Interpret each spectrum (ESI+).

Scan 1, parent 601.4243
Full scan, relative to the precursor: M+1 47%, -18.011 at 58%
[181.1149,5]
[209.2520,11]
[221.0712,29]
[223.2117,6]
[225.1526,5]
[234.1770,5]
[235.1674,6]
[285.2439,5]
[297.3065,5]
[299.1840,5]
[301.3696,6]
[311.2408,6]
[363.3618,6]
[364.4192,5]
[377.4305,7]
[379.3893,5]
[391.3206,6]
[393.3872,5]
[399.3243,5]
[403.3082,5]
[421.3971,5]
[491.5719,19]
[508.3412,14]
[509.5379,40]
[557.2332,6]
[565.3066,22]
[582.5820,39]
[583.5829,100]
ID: Tentative composition C40H57O4+. Some main peaks are unassigned, so the spectrum may be mixed. RT = 6056 s Collision energy 35.

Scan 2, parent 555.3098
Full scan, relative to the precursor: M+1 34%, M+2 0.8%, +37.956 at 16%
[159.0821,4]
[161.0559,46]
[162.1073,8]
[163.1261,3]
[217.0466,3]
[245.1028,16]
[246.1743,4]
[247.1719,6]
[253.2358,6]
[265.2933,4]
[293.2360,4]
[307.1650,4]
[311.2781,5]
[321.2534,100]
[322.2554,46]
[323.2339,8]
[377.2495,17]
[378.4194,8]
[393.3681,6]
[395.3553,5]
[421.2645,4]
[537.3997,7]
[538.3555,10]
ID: Tentative formulas, best first: C28H47N2O7S+, score 0.13. RT = 6174 s Collision energy 35.

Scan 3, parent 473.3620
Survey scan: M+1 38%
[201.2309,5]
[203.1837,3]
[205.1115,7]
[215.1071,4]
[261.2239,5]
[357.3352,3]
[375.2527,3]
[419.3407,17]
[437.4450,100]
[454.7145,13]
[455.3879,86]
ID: Tentative composition C30H49O4+. A better scan would help confirm this. Some main peaks are unassigned, so the spectrum may be mixed. RT = 5837 s Collision energy 35.

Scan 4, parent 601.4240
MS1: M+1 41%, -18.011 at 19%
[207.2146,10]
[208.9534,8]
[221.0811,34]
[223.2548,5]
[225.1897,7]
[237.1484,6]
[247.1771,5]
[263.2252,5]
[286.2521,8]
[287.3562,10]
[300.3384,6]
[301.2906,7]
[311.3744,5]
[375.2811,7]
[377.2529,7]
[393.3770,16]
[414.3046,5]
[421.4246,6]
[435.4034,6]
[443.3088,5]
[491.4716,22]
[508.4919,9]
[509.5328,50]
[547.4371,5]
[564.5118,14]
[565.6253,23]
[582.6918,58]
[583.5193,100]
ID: Tentative composition C40H57O4+. Some main peaks are unassigned, so the spectrum may be mixed. RT = 6085 s Collision energy 35.

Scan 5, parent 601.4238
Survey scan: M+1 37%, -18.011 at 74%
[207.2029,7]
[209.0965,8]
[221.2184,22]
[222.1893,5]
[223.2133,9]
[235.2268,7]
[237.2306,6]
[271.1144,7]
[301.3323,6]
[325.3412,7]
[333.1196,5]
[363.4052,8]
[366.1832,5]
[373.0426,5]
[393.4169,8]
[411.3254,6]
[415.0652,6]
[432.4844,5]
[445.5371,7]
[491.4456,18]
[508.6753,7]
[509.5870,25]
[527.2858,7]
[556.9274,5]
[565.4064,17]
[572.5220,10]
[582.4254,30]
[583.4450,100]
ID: Tentative composition C40H57O4+. A better scan would help confirm this. Some main peaks are unassigned, so the spectrum may be mixed. RT = 6053 s Collision energy 35.

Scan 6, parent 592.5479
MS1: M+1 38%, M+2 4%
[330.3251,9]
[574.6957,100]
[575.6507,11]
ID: Reads as inorganic or metal-containing ion. Estimated probability 0.65. RT = 6072 s Collision energy 35.

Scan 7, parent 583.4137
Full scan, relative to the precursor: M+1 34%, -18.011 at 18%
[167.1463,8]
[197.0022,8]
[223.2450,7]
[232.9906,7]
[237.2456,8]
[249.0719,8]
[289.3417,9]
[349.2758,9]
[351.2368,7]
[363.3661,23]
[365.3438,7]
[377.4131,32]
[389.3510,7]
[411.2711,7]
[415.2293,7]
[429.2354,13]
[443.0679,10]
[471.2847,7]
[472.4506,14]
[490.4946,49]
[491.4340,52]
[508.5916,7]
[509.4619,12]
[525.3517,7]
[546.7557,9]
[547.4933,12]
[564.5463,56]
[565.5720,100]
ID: Tentative composition C40H55O3+. This ion alone may not settle the call. Some main peaks are unassigned, so the spectrum may be mixed. RT = 6047 s Collision energy 35.

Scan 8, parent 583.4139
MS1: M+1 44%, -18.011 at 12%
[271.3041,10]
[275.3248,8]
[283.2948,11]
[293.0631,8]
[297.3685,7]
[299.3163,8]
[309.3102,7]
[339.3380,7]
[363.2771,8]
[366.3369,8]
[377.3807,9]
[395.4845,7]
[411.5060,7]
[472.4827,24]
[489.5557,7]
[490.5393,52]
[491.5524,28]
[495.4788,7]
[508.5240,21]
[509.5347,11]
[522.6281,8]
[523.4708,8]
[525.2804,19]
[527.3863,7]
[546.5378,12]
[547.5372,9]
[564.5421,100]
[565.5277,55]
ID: Tentative composition C40H55O3+. This ion alone may not settle the call. Some main peaks are unassigned, so the spectrum may be mixed. RT = 6045 s Collision energy 35.

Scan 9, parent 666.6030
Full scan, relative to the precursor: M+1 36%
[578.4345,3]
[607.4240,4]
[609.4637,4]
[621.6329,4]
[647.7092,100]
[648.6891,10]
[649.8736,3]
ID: Reads as inorganic or metal-containing ion. Estimated probability 0.65. RT = 6167 s Collision energy 35.

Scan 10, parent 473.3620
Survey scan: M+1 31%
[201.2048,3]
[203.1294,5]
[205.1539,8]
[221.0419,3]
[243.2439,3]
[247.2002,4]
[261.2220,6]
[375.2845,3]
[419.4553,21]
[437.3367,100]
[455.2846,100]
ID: Tentative composition C30H49O4+. Some main peaks are unassigned, so the spectrum may be mixed. RT = 5833 s Collision energy 35.

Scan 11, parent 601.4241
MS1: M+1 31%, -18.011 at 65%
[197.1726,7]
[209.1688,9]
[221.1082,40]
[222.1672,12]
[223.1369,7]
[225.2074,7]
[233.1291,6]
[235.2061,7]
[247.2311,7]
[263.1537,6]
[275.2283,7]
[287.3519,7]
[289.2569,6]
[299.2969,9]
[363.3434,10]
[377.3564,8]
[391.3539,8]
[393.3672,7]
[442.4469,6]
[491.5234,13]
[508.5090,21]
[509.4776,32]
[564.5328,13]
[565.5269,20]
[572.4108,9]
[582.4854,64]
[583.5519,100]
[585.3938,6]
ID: Tentative composition C40H57O4+. A better scan would help confirm this. Some main peaks are unassigned, so the spectrum may be mixed. RT = 6055 s Collision energy 35.

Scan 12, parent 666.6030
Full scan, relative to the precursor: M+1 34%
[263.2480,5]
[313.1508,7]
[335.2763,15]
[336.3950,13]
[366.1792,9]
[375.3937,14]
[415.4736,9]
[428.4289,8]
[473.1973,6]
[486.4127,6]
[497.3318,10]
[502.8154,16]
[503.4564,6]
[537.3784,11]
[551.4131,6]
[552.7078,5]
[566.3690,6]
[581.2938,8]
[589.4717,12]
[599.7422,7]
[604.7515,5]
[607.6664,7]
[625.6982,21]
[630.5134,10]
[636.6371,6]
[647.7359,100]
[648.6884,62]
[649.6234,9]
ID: Tentative composition C41H80NO5+. A better scan would help confirm this. Some main peaks are unassigned, so the spectrum may be mixed. RT = 6175 s Collision energy 35.

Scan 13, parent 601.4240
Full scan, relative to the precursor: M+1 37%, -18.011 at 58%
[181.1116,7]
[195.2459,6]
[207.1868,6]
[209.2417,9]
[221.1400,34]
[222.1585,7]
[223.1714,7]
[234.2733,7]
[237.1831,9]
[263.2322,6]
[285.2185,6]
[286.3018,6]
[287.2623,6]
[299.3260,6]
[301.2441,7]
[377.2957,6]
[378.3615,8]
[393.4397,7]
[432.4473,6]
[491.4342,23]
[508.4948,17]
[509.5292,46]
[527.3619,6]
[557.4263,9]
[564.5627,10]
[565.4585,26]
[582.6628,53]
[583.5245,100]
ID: Tentative composition C40H57O4+. A better scan would help confirm this. Some main peaks are unassigned, so the spectrum may be mixed. RT = 6058 s Collision energy 35.

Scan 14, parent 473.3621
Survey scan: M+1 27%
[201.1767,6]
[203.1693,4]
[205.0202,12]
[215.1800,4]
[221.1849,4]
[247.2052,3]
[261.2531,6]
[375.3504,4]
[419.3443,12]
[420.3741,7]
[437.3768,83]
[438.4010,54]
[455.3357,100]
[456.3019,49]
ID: Tentative composition C30H49O4+. Some main peaks are unassigned, so the spectrum may be mixed. RT = 5832 s Collision energy 35.

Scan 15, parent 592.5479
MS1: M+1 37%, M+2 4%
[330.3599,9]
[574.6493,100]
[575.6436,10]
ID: Reads as inorganic or metal-containing ion. Estimated probability 0.65. RT = 6069 s Collision energy 35.

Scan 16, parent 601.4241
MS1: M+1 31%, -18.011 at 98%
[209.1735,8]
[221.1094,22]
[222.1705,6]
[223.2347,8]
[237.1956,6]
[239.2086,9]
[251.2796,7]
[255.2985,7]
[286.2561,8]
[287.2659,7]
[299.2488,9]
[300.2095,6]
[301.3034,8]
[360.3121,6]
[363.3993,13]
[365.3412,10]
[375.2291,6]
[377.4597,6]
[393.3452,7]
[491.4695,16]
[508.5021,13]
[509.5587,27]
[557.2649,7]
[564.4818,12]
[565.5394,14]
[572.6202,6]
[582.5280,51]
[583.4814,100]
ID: Tentative composition C40H57O4+. A better scan would help confirm this. Some main peaks are unassigned, so the spectrum may be mixed. RT = 6061 s Collision energy 35.

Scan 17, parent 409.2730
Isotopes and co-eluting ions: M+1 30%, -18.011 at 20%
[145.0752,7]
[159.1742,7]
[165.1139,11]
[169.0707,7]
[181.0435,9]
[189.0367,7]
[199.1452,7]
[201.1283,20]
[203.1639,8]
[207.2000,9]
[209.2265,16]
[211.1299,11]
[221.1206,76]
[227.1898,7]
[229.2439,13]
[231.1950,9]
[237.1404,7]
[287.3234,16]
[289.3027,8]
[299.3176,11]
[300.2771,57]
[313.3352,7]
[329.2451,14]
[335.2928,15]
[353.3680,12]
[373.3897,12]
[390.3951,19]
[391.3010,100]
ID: By mass alone: 159.1742 C10H23O+. RT = 5908 s Collision energy 35.

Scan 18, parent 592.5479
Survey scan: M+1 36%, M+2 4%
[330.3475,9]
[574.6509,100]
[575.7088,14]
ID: Reads as inorganic or metal-containing ion. A better scan would help confirm this. Estimated probability 0.78. RT = 6075 s Collision energy 35.

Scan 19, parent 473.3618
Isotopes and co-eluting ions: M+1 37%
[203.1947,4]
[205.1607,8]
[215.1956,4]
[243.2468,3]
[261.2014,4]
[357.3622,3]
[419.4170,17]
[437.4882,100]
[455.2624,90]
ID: Tentative composition C30H49O4+. Some main peaks are unassigned, so the spectrum may be mixed. RT = 5835 s Collision energy 35.

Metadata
Listed for the study as a whole: Petroselinum crispum, blank sample
Acquired on: LTQ-FT (Thermo Fisher Scientific)
Sample metadata: organism: Petroselinum crispum; tissue: shoot; treatment: cultivation shelf grown, 34S labeled
Study: LC-MS analysis of parsley
